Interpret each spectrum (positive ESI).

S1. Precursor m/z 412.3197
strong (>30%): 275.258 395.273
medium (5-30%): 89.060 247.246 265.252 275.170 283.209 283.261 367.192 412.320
By mass alone: 89.060 C4H9O2+. Retention 3.1 min.

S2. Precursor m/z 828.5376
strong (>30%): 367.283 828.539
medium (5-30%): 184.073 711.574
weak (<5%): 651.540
Ion formula probably C44H79NO11P+. Likely class: Glycerophospholipids. Confidence 0.61. Retention 3.2 min.
Candidates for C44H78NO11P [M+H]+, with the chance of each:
- CCCCCC=CCC1C(=CC2OC2CCCC(=O)OC(COC(=O)CCCCCCCCCCCCCCC)COP(=O)([O-])OCC[N+](C)(C)C)C(=O)CC1O 22%
- CCC=CCC(O)C=CC1C2CC(OO2)C1CC=CCCCC(=O)OC(COC(=O)CCCCCCCCCCCCCCC)COP(=O)([O-])OCC[N+](C)(C)C 11%
- none of these 67%
Fragment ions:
- m/z 828.539 C44H79NO11P+ (precursor)
- m/z 711.574 C42H79O8+
- m/z 367.283 C22H39O4+
- m/z 184.073 C5H15NO4P+

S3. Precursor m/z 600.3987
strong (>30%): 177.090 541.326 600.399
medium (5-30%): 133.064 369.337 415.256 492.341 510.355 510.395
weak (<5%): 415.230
Likely the lipid LPC 22:1 (C30H60NO7P, [M+Na]+). Confidence 0.80. Retention 3.5 min.
Fragment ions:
- m/z 600.399 C30H60NNaO7P+ (precursor)
- m/z 541.326 C27H51NaO7P+ (loss of C3H9N)
- m/z 510.395 C26H57NO6P+ (loss of C4H3NaO)
- m/z 492.341 C23H52NNaO6P+
- m/z 369.337 C23H45O3+
- m/z 177.090 C11H13O2+
- m/z 133.064 C9H9O+

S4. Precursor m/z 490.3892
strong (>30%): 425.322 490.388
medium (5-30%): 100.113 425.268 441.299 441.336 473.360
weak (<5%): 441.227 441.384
Ion formula probably C30H52NO4+. A better scan would help confirm this. Much of the strong signal is not assigned to this ion. Retention 3.5 min.

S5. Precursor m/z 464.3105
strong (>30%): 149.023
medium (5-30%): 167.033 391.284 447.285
Formula candidates: C25H42N3O5+ (score 0.48, explains 95%). Neutral losses: NH3 to 447.285. Retention 3.7 min.

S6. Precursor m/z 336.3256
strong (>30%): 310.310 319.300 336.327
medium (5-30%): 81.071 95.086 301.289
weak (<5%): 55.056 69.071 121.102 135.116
The ion is C22H42NO+. A better scan would help confirm this. Confidence 0.94. Retention 3.8 min.
Fragment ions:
- m/z 336.327 C22H42NO+ (precursor)
- m/z 319.300 C22H39O+ (loss of NH3)
- m/z 310.310 C20H40NO+ (loss of C2H2)
- m/z 301.289 C22H37+ (loss of H2O + NH3)
- m/z 135.116 C10H15+
- m/z 121.102 C9H13+
- m/z 95.086 C7H11+
- m/z 81.071 C6H9+
- m/z 69.071 C5H9+

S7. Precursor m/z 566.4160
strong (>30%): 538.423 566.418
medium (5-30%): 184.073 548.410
Likely the lipid LPC 21:0 (C29H60NO7P, [M+H]+). Confidence 0.71. Retention 3.9 min.
Fragment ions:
- m/z 566.418 C29H61NO7P+ (precursor)
- m/z 548.410 C29H59NO6P+ (loss of H2O)
- m/z 538.423 C28H61NO6P+ (loss of CO)
- m/z 184.073 C5H15NO4P+

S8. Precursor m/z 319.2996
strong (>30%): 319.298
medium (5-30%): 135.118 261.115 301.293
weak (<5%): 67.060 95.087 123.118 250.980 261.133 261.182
Ion formula probably C22H39O+. Retention 3.9 min.

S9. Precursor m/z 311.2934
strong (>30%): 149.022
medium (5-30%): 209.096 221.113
Ion formula probably C20H39O2+. Retention 4.0 min.

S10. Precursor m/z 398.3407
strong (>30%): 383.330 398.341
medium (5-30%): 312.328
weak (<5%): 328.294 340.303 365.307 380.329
Ion formula probably C27H44NO+. Retention 4.0 min.

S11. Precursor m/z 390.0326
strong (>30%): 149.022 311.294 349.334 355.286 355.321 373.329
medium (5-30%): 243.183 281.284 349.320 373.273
Not annotated. Retention 4.1 min.

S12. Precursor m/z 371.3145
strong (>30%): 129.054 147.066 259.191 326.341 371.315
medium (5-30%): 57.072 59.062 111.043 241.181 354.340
Ion C22H43O4+, likely [M+H]+ of C22H42O4; structure open. Likely class: Fatty Acyls. Confidence 1.00. Retention 4.2 min.
Candidates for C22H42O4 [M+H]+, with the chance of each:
- Di(2-ethylhexyl) adipate, CCCCC(CC)COC(=O)CCCCC(=O)OCC(CC)CCCC 30%
- Dioctyl adipate, CCCCCCCCOC(=O)CCCCC(=O)OCCCCCCCC 11%
- none of these 59%
Fragment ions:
- m/z 371.315 C22H43O4+ (precursor)
- m/z 259.191 C14H27O4+
- m/z 241.181 C14H25O3+
- m/z 147.066 C6H11O4+
- m/z 129.054 C6H9O3+
- m/z 111.043 C6H7O2+

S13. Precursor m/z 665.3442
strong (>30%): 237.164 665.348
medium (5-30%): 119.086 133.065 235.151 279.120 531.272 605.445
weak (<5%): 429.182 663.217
By mass alone: 119.086 C9H11+. Retention 4.2 min.

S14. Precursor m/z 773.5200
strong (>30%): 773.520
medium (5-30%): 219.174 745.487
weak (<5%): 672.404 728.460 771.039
Neutral losses: C2H4 to 745.487, C2H7N to 728.460. Retention 4.2 min.

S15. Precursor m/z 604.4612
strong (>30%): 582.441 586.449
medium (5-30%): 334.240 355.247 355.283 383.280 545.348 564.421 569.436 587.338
Ion formula probably C33H66NO6S+. Retention 4.3 min.

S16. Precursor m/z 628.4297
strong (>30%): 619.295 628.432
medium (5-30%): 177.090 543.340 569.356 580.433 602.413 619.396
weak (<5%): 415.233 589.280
Ion formula probably C32H64NNaO7P+. Confidence 0.56. Retention 4.3 min.
Fragment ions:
- m/z 628.432 C32H64NNaO7P+ (precursor)
- m/z 602.413 C30H62NNaO7P+ (loss of C2H2)
- m/z 580.433 C30H63NO7P+ (loss of C2HNa)
- m/z 569.356 C29H55NaO7P+ (loss of C3H9N)
- m/z 543.340 C27H53NaO7P+ (loss of C5H11N)
- m/z 177.090 C11H13O2+

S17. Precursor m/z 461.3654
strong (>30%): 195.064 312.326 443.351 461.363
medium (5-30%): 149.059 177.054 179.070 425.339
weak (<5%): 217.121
Ion C29H49O4+, likely [M+H]+ of C29H48O4; structure open. Likely class: Prenol lipids. Confidence 0.85. Retention 4.5 min.
Candidates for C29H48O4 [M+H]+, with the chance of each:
- Cc1c(C)c2c(c(C(=O)O)c1O)CCC(C)(CCCC(C)CCCC(C)CCCC(C)C)O2 18%
- Cc1c(O)c(C)c(C(=O)O)c2c1CCC(C)(CCCC(C)CCCC(C)CCCC(C)C)O2 13%
- Cc1c(O)c(C(=O)O)c(C)c2c1CCC(C)(CCCC(C)CCCC(C)CCCC(C)C)O2 (in silico) 3%
- none of these 66%
Fragment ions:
- m/z 461.363 C29H49O4+ (precursor)
- m/z 443.351 C29H47O3+ (loss of H2O)
- m/z 425.339 C29H45O2+ (loss of 2 H2O)
- m/z 217.121 C14H17O2+
- m/z 195.064 C10H11O4+
- m/z 179.070 C10H11O3+
- m/z 177.054 C10H9O3+
- m/z 149.059 C9H9O2+

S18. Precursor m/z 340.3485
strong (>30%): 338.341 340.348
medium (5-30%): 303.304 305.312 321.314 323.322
Ion formula probably C22H44NO+. What was isolated is the M+2 isotope of that ion. Confidence 0.70. Retention 4.5 min.

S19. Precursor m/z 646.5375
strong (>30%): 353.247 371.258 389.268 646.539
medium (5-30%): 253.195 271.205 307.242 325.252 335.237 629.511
Ion formula probably C40H72NO5+. Confidence 0.65. Retention 4.9 min.
Fragment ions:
- m/z 646.539 C40H72NO5+ (precursor)
- m/z 629.511 C40H69O5+ (loss of NH3)
- m/z 389.268 C24H37O4+
- m/z 353.247 C24H33O2+
- m/z 335.237 C24H31O+
- m/z 325.252 C23H33O+
- m/z 307.242 C23H31+
- m/z 271.205 C19H27O+
- m/z 253.195 C19H25+

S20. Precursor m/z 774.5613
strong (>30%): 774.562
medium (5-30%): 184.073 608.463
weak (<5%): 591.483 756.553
Likely the lipid PC 34:2;O (C42H80NO9P, [M+H]+). Confidence 0.72. Retention 5.1 min.
Fragment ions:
- m/z 774.562 C42H81NO9P+ (precursor)
- m/z 756.553 C42H79NO8P+ (loss of H2O)
- m/z 608.463 C32H67NO7P+
- m/z 184.073 C5H15NO4P+

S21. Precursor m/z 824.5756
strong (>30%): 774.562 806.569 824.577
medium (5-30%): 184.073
Likely the lipid PC 38:5;O (C46H82NO9P, [M+H]+). Confidence 0.73. Retention 5.1 min.
Fragment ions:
- m/z 824.577 C46H83NO9P+ (precursor)
- m/z 806.569 C46H81NO8P+ (loss of H2O)
- m/z 774.562 C42H81NO9P+ (loss of C4H2)
- m/z 184.073 C5H15NO4P+

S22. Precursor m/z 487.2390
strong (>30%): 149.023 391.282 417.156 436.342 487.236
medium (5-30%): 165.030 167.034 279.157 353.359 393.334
Ion formula probably C24H41O6P2+. A better scan would help confirm this. Retention 5.2 min.

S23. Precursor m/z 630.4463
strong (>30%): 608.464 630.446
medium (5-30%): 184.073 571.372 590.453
Ion formula probably C32H66NNaO7P+. Retention 5.2 min.

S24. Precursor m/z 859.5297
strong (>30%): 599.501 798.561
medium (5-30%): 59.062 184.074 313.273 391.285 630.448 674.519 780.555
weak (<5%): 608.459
Ion formula probably C45H80O13P+. Another ion of the same compound would help confirm this. Retention 5.2 min.

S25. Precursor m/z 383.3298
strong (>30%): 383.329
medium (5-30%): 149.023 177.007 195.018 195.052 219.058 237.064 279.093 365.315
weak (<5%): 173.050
Ion formula probably C27H43O+. This spectrum alone may not be enough to confirm it. Retention 5.2 min.

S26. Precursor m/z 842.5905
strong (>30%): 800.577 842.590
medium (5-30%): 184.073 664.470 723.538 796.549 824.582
Ion formula probably C46H85NO10P+. Confidence 0.70. Retention 5.3 min.
Fragment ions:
- m/z 842.590 C46H85NO10P+ (precursor)
- m/z 824.582 C46H83NO9P+ (loss of H2O)
- m/z 800.577 C44H83NO9P+ (loss of C2H2O)
- m/z 796.549 C44H79NO9P+ (loss of C2H6O)
- m/z 664.470 C38H67NO6P+
- m/z 184.073 C5H15NO4P+

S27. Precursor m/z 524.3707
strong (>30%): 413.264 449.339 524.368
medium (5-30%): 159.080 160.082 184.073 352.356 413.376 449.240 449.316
The ion is C26H55NO7P+. A better scan would help confirm this. Retention 5.3 min.

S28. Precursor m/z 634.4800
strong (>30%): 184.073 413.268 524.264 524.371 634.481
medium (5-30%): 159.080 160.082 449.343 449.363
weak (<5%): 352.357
Ion C34H69NO7P+, likely [M+H]+ of C34H68NO7P; structure open. Likely class: Glycerophospholipids. Confidence 0.71. Retention 5.3 min.
Fragment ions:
- m/z 634.481 C34H69NO7P+ (precursor)
- m/z 524.371 C26H55NO7P+
- m/z 413.268 C19H42O7P+
- m/z 352.357 C23H46NO+
- m/z 184.073 C5H15NO4P+
- m/z 159.080 C11H11O+

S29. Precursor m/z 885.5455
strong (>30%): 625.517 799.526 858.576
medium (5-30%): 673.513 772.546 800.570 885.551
Ion formula probably C47H82O13P+. Another ion of the same compound would help confirm this. Much of the strong signal is not assigned to this ion. Retention 5.4 min.

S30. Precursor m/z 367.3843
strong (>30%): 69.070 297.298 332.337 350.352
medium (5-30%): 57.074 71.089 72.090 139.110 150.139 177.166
By mass alone: 69.070 C5H9+. Retention 5.5 min.

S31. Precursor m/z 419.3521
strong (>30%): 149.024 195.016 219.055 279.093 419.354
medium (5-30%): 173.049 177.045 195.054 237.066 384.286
Ion formula probably C27H47O3+. This spectrum alone may not be enough to confirm it. Much of the strong signal is not assigned to this ion. Retention 5.5 min.

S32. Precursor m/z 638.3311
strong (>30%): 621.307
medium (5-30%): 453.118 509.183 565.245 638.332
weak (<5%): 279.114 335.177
Formula candidates: C28H52N3O11S+ (score 0.13, explains 96%). Neutral losses: NH3 to 621.307. Retention 6.1 min.

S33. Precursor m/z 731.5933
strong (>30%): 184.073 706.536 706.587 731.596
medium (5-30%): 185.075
Ion formula probably C41H82N2O6P+. What was isolated is the M+2 isotope of that ion. Retention 6.1 min.

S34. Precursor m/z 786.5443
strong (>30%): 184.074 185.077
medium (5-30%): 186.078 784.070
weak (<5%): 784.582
Ion formula probably C42H78N2O9P+. What was isolated is the M+1 isotope of that ion. Confidence 0.54. Retention 6.4 min.

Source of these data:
Organism or sample type: Mus musculus
Run details: time: 10 months; treatment: maternal Mediterranean diet plus BPA; material: plasma
Data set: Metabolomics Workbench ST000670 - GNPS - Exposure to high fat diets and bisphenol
